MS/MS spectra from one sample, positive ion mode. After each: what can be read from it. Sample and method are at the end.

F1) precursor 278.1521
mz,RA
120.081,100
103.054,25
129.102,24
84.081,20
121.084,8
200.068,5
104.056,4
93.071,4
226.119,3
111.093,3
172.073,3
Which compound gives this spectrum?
Low-mass fragments fit 103.054 C8H7+, 84.081 C5H10N+. Often a marker: 84.081 (lysine or pipecolate immonium); isomers are possible. No confident formula. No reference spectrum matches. Observed at 2.6 min.

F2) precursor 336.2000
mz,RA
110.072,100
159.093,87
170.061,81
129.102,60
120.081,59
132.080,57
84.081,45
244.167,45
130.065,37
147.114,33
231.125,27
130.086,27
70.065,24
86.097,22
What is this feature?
Low-mass fragments fit 132.080 C9H10N+, 130.086 C6H12NO2+, 86.097 C5H12N+, 84.081 C5H10N+, 70.065 C4H8N+. Often a marker: 86.097 (leucine or isoleucine immonium), 84.081 (lysine or pipecolate immonium), 70.065 (proline immonium); isomers are possible. No confident formula. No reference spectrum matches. Observed at 2.6 min.

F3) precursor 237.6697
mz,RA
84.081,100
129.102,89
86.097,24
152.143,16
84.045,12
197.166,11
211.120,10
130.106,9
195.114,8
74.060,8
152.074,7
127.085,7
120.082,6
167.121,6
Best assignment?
No confident formula. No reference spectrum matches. Observed at 2.6 min.

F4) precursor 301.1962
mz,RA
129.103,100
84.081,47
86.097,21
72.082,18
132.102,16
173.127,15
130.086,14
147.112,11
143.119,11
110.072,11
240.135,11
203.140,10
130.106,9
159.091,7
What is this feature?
Low-mass fragments fit 86.097 C5H12N+, 84.081 C5H10N+. Often a marker: 86.097 (leucine or isoleucine immonium), 84.081 (lysine or pipecolate immonium); isomers are possible. No confident formula. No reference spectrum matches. Observed at 2.6 min.

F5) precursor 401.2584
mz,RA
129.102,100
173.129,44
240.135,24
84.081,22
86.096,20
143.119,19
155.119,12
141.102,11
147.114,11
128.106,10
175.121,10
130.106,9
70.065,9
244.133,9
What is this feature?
Low-mass fragments fit 141.102 C7H13N2O+, 86.096 C5H12N+, 84.081 C5H10N+, 70.065 C4H8N+. Often a marker: 86.096 (leucine or isoleucine immonium), 84.081 (lysine or pipecolate immonium); isomers are possible. No confident formula. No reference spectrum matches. Observed at 2.7 min.

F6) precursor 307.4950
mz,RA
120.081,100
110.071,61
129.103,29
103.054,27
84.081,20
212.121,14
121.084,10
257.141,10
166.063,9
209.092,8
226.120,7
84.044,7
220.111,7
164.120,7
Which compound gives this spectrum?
Low-mass fragments fit 103.054 C8H7+, 84.081 C5H10N+, 84.044 C4H6NO+. Often a marker: 84.081 (lysine or pipecolate immonium); isomers are possible. No confident formula. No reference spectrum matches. Observed at 2.7 min.

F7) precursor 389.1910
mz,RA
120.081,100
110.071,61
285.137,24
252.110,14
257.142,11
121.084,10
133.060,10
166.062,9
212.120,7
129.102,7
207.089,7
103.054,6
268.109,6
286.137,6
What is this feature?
Low-mass fragments fit 103.054 C8H7+. No confident formula. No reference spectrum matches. Observed at 2.7 min.

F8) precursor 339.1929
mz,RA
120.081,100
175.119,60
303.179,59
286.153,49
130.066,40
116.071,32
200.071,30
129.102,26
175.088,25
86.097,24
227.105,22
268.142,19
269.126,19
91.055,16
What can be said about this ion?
Low-mass fragments fit 116.071 C5H10NO2+, 86.097 C5H12N+. Often a marker: 86.097 (leucine or isoleucine immonium); isomers are possible. No confident formula. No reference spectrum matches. Observed at 2.7 min.

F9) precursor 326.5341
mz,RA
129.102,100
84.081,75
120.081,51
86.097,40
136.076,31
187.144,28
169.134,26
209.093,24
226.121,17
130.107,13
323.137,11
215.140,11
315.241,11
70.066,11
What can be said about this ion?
Low-mass fragments fit 86.097 C5H12N+, 84.081 C5H10N+, 70.066 C4H8N+. Often a marker: 84.081 (lysine or pipecolate immonium); isomers are possible. No confident formula. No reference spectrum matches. Observed at 2.8 min.

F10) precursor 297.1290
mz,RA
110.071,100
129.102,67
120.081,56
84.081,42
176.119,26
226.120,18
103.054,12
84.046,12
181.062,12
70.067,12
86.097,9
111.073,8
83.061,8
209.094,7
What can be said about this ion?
Low-mass fragments fit 103.054 C8H7+, 86.097 C5H12N+, 84.081 C5H10N+, 83.061 C4H7N2+. Often a marker: 84.081 (lysine or pipecolate immonium); isomers are possible. No confident formula. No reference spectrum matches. Observed at 2.8 min.

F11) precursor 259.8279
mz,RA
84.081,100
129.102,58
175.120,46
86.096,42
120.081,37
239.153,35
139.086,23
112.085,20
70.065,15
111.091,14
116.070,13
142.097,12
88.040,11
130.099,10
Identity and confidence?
No confident formula. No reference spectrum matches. Observed at 2.8 min.

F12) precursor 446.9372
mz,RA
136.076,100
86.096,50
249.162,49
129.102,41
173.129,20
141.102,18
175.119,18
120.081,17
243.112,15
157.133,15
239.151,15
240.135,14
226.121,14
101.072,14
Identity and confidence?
Low-mass fragments fit 157.133 C8H17N2O+, 86.096 C5H12N+. Often a marker: 86.096 (leucine or isoleucine immonium); isomers are possible. No confident formula. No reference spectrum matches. Observed at 2.8 min.

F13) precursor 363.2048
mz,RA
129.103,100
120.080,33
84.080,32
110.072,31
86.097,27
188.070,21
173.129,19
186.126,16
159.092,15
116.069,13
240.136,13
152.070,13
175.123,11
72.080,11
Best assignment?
Low-mass fragments fit 116.069 C5H10NO2+, 86.097 C5H12N+, 84.080 C5H10N+, 72.080 C4H10N+. Often a marker: 86.097 (leucine or isoleucine immonium), 84.080 (lysine or pipecolate immonium); isomers are possible. No confident formula. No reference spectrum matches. Observed at 2.8 min.

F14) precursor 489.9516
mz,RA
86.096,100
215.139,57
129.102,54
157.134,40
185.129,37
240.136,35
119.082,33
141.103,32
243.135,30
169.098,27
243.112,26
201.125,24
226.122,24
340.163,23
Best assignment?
Low-mass fragments fit 86.096 C5H12N+. Often a marker: 86.096 (leucine or isoleucine immonium); isomers are possible. No confident formula. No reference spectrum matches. Observed at 2.8 min.

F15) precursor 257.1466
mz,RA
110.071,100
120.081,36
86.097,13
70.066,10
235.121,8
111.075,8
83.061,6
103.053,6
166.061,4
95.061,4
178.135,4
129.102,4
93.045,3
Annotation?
Low-mass fragments fit 70.066 C4H8N+. Tentative formulas, best first: C12H21N2O4+ (67% of fragment height). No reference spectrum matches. Observed at 2.9 min.

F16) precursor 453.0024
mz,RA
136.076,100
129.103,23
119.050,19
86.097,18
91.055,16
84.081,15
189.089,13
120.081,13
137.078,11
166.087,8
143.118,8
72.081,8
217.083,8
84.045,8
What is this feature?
Low-mass fragments fit 143.118 C7H15N2O+, 86.097 C5H12N+, 84.081 C5H10N+, 84.045 C4H6NO+, 72.081 C4H10N+. Often a marker: 86.097 (leucine or isoleucine immonium), 84.081 (lysine or pipecolate immonium); isomers are possible. No confident formula. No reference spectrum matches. Observed at 2.9 min.

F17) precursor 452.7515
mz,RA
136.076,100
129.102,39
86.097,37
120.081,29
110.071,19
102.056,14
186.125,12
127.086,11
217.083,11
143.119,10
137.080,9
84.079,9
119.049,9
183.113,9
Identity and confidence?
Low-mass fragments fit 86.097 C5H12N+, 84.079 C5H10N+. Often a marker: 86.097 (leucine or isoleucine immonium); isomers are possible. No confident formula. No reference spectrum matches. Observed at 2.9 min.

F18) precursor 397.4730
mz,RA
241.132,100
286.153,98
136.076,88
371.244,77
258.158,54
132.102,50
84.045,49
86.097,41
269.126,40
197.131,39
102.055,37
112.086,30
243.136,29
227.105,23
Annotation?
Low-mass fragments fit 132.102 C6H14NO2+, 102.055 C4H8NO2+, 86.097 C5H12N+, 84.045 C4H6NO+. Often a marker: 86.097 (leucine or isoleucine immonium), 84.045 (glutamate or glutamine fragment); isomers are possible. No confident formula. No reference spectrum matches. Observed at 2.9 min.

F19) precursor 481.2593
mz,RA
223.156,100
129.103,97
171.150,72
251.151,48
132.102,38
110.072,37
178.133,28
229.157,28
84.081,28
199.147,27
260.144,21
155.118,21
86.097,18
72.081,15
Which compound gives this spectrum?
Low-mass fragments fit 132.102 C6H14NO2+, 86.097 C5H12N+, 84.081 C5H10N+, 72.081 C4H10N+. Often a marker: 86.097 (leucine or isoleucine immonium), 84.081 (lysine or pipecolate immonium); isomers are possible. No confident formula. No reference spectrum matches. Observed at 2.9 min.

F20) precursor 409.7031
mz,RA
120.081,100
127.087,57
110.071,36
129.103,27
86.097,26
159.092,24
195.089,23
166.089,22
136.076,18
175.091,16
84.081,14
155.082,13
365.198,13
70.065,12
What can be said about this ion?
Low-mass fragments fit 136.076 C8H10NO+, 127.087 C6H11N2O+, 86.097 C5H12N+, 84.081 C5H10N+, 70.065 C4H8N+. Often a marker: 136.076 (tyrosine immonium), 86.097 (leucine or isoleucine immonium); isomers are possible. No confident formula. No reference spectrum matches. Observed at 2.9 min.

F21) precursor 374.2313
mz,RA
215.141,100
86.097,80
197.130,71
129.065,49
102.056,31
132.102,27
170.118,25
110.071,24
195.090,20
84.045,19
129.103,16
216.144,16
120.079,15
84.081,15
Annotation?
Low-mass fragments fit 132.102 C6H14NO2+, 86.097 C5H12N+, 84.081 C5H10N+, 84.045 C4H6NO+. Often a marker: 86.097 (leucine or isoleucine immonium), 84.045 (glutamate or glutamine fragment); isomers are possible. No confident formula. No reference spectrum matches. Observed at 3.0 min.

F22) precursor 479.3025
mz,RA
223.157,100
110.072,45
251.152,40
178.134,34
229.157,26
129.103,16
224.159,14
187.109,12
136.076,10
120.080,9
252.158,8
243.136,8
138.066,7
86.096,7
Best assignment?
Low-mass fragments fit 86.096 C5H12N+. No confident formula. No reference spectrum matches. Observed at 3.0 min.

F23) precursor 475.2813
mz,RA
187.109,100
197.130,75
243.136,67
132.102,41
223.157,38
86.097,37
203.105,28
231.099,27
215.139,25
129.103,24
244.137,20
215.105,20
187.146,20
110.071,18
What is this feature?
Low-mass fragments fit 86.097 C5H12N+. Often a marker: 86.097 (leucine or isoleucine immonium); isomers are possible. No confident formula. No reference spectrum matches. Observed at 3.0 min.

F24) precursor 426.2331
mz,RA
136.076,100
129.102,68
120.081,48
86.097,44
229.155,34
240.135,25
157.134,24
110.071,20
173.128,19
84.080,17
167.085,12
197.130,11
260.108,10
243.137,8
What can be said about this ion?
Low-mass fragments fit 86.097 C5H12N+, 84.080 C5H10N+. Often a marker: 86.097 (leucine or isoleucine immonium), 84.080 (lysine or pipecolate immonium); isomers are possible. No confident formula. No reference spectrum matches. Observed at 3.0 min.

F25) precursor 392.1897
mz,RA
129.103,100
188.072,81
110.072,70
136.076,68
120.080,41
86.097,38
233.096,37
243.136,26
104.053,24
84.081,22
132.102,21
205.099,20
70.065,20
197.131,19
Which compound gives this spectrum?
Low-mass fragments fit 84.081 C5H10N+, 70.065 C4H8N+. Often a marker: 84.081 (lysine or pipecolate immonium), 70.065 (proline immonium); isomers are possible. No confident formula. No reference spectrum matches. Observed at 3.0 min.

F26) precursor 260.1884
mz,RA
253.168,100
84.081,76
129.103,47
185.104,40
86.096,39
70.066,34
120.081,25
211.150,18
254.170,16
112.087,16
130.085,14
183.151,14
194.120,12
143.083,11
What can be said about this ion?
Low-mass fragments fit 86.096 C5H12N+, 84.081 C5H10N+, 70.066 C4H8N+. Often a marker: 86.096 (leucine or isoleucine immonium), 84.081 (lysine or pipecolate immonium), 70.066 (proline immonium); isomers are possible. No confident formula. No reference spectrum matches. Observed at 3.0 min.

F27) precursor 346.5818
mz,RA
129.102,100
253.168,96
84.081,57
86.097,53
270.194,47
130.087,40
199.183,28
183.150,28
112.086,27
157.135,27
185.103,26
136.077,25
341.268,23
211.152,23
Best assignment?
Low-mass fragments fit 86.097 C5H12N+, 84.081 C5H10N+. Often a marker: 86.097 (leucine or isoleucine immonium), 84.081 (lysine or pipecolate immonium); isomers are possible. No confident formula. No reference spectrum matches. Observed at 3.0 min.

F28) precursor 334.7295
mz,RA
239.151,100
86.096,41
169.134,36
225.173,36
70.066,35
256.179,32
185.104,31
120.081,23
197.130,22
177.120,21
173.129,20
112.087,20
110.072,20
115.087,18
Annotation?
Low-mass fragments fit 86.096 C5H12N+, 70.066 C4H8N+. Often a marker: 86.096 (leucine or isoleucine immonium), 70.066 (proline immonium); isomers are possible. No confident formula. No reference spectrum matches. Observed at 3.0 min.

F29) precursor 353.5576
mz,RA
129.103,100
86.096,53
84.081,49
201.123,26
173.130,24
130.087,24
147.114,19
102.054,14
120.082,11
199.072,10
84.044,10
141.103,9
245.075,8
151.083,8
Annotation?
Low-mass fragments fit 102.054 C4H8NO2+, 86.096 C5H12N+, 84.081 C5H10N+, 84.044 C4H6NO+. Often a marker: 86.096 (leucine or isoleucine immonium), 84.081 (lysine or pipecolate immonium); isomers are possible. No confident formula. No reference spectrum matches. Observed at 3.0 min.

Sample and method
Organism: Mus musculus
Acquired on: impact
Method: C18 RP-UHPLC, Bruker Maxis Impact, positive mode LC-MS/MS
